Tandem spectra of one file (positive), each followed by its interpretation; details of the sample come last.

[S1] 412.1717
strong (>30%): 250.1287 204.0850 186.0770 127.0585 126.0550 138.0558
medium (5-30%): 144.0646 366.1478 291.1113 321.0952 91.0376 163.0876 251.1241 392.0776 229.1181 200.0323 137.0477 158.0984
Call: Likely formula C18H25N3O8 ([M+H]+, ion C18H26N3O8+). A better scan would help confirm this. Observed at 0.6 min.
Peak assignments: 321.0952: C16H17O7+ loss of C2H9N3O; 251.1241: C9H19N2O6+; 250.1287: C10H20NO6+; 229.1181: C10H17N2O4+; 204.0850: C8H14NO5+; 200.0323: C11H6NO3+; 186.0770: C11H10N2O+•; 144.0646: C6H10NO3+; 126.0550: C6H8NO2+

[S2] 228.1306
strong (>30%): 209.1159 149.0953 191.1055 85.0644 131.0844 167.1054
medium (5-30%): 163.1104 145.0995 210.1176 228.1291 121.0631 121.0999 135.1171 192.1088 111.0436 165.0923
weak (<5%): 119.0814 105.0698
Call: No confident formula. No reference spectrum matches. Observed at 2.5 min.

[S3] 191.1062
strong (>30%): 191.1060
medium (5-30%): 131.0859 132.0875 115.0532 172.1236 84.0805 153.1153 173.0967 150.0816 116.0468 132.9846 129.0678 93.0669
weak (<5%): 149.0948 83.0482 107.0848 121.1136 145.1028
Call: Precursor loses C2H2O to 149.0948. By mass alone: 131.0859 C10H11+, 115.0532 C9H7+, 107.0848 C8H11+, 84.0805 C5H10N+. Possible markers: 84.0805 (lysine or pipecolate immonium). No confident formula. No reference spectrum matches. Observed at 2.5 min.

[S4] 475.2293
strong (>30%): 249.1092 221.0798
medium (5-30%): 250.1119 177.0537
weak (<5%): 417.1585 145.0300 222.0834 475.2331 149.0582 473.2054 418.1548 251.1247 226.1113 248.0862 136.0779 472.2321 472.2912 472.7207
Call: Best ion formula, uncertain: C24H36NaO8+. Observed at 2.5 min.
Peak assignments: 475.2331: C24H36NaO8+ precursor; 249.1092: C12H18NaO4+; 221.0798: C12H13O4+; 177.0537: C10H9O3+

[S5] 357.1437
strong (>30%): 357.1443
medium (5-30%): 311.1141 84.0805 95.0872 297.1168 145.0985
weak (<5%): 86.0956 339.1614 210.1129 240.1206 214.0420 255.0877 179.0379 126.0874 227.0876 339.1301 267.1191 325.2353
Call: Precursor loses H2O to 339.1301. By mass alone: 86.0956 C5H12N+, 84.0805 C5H10N+. Possible markers: 86.0956 (leucine or isoleucine immonium), 84.0805 (lysine or pipecolate immonium). No confident formula. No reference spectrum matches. Observed at 2.8 min.

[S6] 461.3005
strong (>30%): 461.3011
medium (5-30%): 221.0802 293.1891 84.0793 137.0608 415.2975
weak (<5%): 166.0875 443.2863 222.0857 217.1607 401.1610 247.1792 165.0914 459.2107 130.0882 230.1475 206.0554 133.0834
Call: Best ion formula, uncertain: C26H41N2O5+. Observed at 3.1 min.

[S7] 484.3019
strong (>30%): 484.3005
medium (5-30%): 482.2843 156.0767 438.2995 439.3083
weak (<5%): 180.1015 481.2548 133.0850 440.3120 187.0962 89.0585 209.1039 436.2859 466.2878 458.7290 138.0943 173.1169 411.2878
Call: By mass alone: 173.1169 C9H17O3+, 89.0585 C4H9O2+. No confident formula. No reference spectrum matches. Observed at 3.3 min.

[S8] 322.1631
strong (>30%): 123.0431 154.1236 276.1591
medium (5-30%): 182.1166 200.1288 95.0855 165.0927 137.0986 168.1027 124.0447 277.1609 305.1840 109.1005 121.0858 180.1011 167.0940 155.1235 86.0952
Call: By mass alone: 121.0858 C5H13O3+, 109.1005 C8H13+, 95.0855 C7H11+, 86.0952 C5H12N+. No confident formula. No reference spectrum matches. Observed at 3.3 min.

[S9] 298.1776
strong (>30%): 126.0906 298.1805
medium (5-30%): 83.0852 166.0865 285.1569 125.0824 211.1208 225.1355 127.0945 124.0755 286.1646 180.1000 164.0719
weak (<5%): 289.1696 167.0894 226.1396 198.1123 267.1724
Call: By mass alone: 166.0865 C9H12NO2+, 124.0755 C7H10NO+, 83.0852 C6H11+. No confident formula. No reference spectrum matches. Observed at 3.7 min.

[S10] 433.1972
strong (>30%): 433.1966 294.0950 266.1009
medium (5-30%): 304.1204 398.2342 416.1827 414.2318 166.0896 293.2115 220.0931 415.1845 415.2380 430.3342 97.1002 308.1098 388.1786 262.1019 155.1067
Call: Precursor loses H2O to 415.1845. By mass alone: 155.1067 C9H15O2+, 97.1002 C7H13+. Tentative formulas, best first: C22H29N2O7+ 0.34. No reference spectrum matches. Observed at 3.8 min.

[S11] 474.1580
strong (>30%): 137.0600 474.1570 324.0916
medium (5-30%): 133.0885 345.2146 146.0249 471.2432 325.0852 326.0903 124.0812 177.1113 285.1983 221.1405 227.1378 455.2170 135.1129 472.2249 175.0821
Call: By mass alone: 137.0600 C8H9O2+. No confident formula. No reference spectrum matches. Observed at 4.1 min.

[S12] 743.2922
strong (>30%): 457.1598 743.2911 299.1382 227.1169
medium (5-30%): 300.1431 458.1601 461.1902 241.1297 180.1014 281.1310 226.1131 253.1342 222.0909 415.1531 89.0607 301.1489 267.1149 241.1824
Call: Best ion formula, uncertain: C39H43N4O11+. Observed at 4.9 min.
Peak assignments: 743.2911: C39H43N4O11+ precursor; 461.1902: C23H29N2O8+; 299.1382: C17H19N2O3+; 281.1310: C22H17+; 267.1149: C21H15+; 227.1169: C14H15N2O+; 222.0909: C15H12NO+; 180.1014: C10H14NO2+

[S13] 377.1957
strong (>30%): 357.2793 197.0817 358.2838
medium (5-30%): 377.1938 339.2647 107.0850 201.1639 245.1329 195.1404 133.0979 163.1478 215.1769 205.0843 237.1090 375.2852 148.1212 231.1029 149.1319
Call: Best ion formula, uncertain: C21H29O6+. Much of the strong signal is not assigned to this ion. Observed at 5.4 min.

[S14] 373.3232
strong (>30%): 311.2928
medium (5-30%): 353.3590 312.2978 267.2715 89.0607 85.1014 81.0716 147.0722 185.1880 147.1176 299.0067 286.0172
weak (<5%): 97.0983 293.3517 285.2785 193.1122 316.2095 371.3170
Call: By mass alone: 85.1014 C6H13+. Tentative formulas, best first: C22H46O2P+ 0.24. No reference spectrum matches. Observed at 8.2 min.

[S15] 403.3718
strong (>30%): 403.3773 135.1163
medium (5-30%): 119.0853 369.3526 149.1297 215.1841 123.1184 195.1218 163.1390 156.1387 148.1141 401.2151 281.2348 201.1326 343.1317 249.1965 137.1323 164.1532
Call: By mass alone: 137.1323 C10H17+, 135.1163 C10H15+, 119.0853 C9H11+. No confident formula. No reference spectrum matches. Observed at 9.4 min.

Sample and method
Sample origin: Homo sapiens
MS platform: maXis
Study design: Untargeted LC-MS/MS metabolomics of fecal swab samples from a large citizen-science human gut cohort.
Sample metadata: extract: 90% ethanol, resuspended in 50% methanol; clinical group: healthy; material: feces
Title: AmericanGut3K dataset
MassIVE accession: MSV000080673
